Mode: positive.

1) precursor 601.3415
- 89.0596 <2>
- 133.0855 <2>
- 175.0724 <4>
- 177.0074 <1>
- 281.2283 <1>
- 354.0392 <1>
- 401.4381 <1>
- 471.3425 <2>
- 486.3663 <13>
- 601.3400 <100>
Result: The ion is C36H51NaO4P+. This ion alone may not settle the call. tR 12.7 min.

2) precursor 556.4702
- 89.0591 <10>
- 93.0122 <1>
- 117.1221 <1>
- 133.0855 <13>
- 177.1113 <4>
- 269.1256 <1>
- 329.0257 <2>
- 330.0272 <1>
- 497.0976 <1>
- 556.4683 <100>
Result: By mass alone: 133.0855 C6H13O3+, 89.0591 C4H9O2+. tR 12.9 min.

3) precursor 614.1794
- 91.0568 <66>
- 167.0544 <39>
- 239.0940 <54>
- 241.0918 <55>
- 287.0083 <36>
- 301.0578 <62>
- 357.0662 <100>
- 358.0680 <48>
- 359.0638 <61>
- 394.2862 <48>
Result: No annotation. tR 13.7 min.

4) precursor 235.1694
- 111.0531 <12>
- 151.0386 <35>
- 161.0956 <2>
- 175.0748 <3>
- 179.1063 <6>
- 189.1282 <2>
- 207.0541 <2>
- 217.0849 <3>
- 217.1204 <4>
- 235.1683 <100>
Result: The ion is C15H23O2+. A better scan would help confirm this. tR 14.7 min.

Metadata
Source given for the study: environmental samples
MS platform: LTQ Orbitrap Elite
Method: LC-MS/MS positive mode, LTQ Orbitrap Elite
Material: seawater or river water
Latitude and longitude as deposited: 32.87 N, 117.26 W
Setting: surf zone
Extract: PPL solid-phase extraction
Project: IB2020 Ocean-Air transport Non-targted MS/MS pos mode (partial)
